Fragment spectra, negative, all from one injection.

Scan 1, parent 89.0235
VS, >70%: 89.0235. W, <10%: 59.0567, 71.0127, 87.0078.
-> Tentative composition C3H5O3-. Eluted at 70 s. Collision energy 57.

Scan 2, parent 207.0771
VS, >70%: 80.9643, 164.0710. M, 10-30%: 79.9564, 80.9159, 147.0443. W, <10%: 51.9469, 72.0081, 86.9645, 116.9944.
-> Likely N-carbamoylphenylalanine, NC(=O)NC(Cc1ccccc1)C(=O)O (C10H12N2O3, [M-H]-). Likely class: Carboxylic acids and derivatives. Eluted at 71 s. Collision energy 57.
Fragment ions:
- 164.0710 C9H10NO2-
- 147.0443 C9H7O2- (piece *C(Cc1ccccc1)C(=O)O)
- 72.0081 C2H2NO2-
Candidates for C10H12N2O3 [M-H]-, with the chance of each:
- N-carbamoylphenylalanine, NC(=O)NC(Cc1ccccc1)C(=O)O 76%
- not listed 24%

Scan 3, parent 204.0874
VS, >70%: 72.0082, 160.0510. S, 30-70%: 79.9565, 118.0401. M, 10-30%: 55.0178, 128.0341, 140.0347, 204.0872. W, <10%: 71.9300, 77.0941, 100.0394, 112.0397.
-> The ion is C8H14NO5-. Eluted at 71 s. Collision energy 57.

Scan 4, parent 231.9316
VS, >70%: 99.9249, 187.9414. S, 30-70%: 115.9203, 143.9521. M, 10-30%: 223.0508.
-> Likely inorganic or metal-containing ion. Eluted at 72 s. Collision energy 57.

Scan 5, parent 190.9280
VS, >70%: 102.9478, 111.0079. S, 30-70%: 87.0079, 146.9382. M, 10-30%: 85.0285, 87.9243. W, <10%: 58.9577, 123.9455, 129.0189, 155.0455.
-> Likely inorganic or metal-containing ion. The spectrum may be mixed. Eluted at 73 s. Collision energy 57.

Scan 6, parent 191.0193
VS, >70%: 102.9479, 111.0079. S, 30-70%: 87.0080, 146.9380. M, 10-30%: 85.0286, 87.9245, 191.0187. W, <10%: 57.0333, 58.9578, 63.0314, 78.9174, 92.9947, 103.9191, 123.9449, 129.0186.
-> [M-H]- of C6H8O7: Citric acid, O=C(O)CC(O)(CC(=O)O)C(=O)O. Much of the strong signal is not assigned to this ion. The spectrum may be mixed. Eluted at 73 s. Collision energy 57.

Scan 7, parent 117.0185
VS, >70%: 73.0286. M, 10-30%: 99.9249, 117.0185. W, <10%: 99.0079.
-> Likely Succinic acid, O=C(O)CCC(=O)O (C4H6O4, [M-H]-). Eluted at 73 s. Collision energy 57.
Fragment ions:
- 117.0185 precursor
- 99.0079 C4H3O3-
- 73.0286 C3H5O2-
Candidates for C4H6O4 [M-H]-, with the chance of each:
- Succinic acid, O=C(O)CCC(=O)O 75%
- not listed 25%

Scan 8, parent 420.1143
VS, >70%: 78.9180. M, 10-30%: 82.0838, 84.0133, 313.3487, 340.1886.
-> Tentative composition C17H23BrN7O-. This scan alone may not settle the call. Eluted at 74 s. Collision energy 57.
Fragment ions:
- 340.1886 C17H22N7O-
- 78.9180 Br-

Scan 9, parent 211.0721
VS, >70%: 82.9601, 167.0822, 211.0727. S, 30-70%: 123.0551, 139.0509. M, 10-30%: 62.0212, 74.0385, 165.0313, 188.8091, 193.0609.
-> Losses from the precursor: H2O to 193.0609, CO2 to 167.0822. No formula scored well. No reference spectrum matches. Eluted at 74 s. Collision energy 57.

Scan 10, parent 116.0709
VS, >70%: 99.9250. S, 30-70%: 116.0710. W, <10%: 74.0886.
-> The ion is C5H10NO2-. This scan alone may not settle the call. The spectrum may be mixed. Eluted at 74 s. Collision energy 57.

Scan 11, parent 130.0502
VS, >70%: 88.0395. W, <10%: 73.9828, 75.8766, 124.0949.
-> Likely formula C5H9NO3 ([M-H]-, ion C5H8NO3-). The spectrum may be mixed. Eluted at 74 s. Collision energy 57.
Fragment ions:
- 88.0395 C3H6NO2-
Candidates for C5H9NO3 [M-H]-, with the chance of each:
- N-acetylalanine, CC(=O)NC(C)C(=O)O 41%
- 2-(1-hydroxyethenylamino)propanoic acid, C=C(O)NC(C)C(=O)O 15%
- N-Acetyl-beta-alanine, CC(=O)NCCC(=O)O 9%
- not listed 35%

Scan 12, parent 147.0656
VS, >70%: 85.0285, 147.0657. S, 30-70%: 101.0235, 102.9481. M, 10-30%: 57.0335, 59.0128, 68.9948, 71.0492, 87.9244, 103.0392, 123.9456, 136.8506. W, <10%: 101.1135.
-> Tentative composition C6H11O4-. Eluted at 74 s. Collision energy 57.
Fragment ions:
- 147.0657 precursor
- 103.0392 C4H7O3-
- 101.0235 C4H5O3-
- 85.0285 C4H5O2-
- 71.0492 C4H7O-
- 59.0128 C2H3O2-
- 57.0335 C3H5O-

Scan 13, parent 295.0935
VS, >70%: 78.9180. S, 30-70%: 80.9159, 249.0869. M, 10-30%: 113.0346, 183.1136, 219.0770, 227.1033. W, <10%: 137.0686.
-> Tentative composition C13H15N2O6-. Eluted at 76 s. Collision energy 57.

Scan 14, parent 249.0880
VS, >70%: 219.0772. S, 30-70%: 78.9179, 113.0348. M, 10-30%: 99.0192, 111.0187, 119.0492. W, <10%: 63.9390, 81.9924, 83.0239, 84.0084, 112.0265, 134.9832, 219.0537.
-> [M-H]- of C12H14N2O4; probably Cyclo-(D-seryl-tyrosyl), O=C1NC(Cc2ccc(O)cc2)C(=O)NC1CO or a near isomer. Likely class: Carboxylic acids and derivatives. Eluted at 76 s. Collision energy 57.
Fragment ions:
- 219.0772 C11H11N2O3-
- 119.0492 C8H7O-
- 113.0348 C4H5N2O2-
- 111.0187 C4H3N2O2-
- 99.0192 C3H3N2O2-
- 84.0084 C3H2NO2-
- 83.0239 C3H3N2O-
- 81.9924 C3NO2-
Candidates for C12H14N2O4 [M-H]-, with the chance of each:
- Cyclo-(D-seryl-tyrosyl), O=C1NC(Cc2ccc(O)cc2)C(=O)NC1CO 75%
- not listed 25%

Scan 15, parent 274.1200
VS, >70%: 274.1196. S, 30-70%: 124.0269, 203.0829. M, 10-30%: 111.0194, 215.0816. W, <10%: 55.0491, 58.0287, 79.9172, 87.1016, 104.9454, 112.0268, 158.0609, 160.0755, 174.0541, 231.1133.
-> [M-H]- of C14H17N3O3; probably Cyclo(S-Phe-S-Gln), NC(=O)CCC1NC(=O)C(Cc2ccccc2)NC1=O or a near isomer. Eluted at 77 s. Collision energy 57.
Fragment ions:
- 274.1196 precursor
- 231.1133 C13H15N2O2-
- 215.0816 C12H11N2O2-
- 203.0829 C11H11N2O2-
- 174.0541 C10H8NO2-
- 160.0755 C10H10NO-
- 158.0609 C10H8NO-
- 111.0194 C4H3N2O2-
- 58.0287 C2H4NO-
Candidates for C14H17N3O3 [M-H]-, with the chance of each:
- Cyclo(S-Phe-S-Gln), NC(=O)CCC1NC(=O)C(Cc2ccccc2)NC1=O 70%
- not listed 30%

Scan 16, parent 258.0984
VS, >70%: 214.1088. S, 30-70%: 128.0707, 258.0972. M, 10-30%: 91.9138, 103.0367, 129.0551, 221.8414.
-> Tentative composition C11H16NO6-. This scan alone may not settle the call. Eluted at 77 s. Collision energy 57.
Fragment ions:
- 258.0972 precursor
- 214.1088 C10H16NO4-
- 129.0551 C6H9O3-
- 128.0707 C6H10NO2-

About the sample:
Mass spectrometer: Thermo Q Exactive HF hybrid Orbitrap
Medium: Brain Heart Infusion
Dose: 20 µM
Run type: medium control
Treatment: Olanzapine
Material: bacterial growth medium
Sample: sample source: bacterial growth media
Title: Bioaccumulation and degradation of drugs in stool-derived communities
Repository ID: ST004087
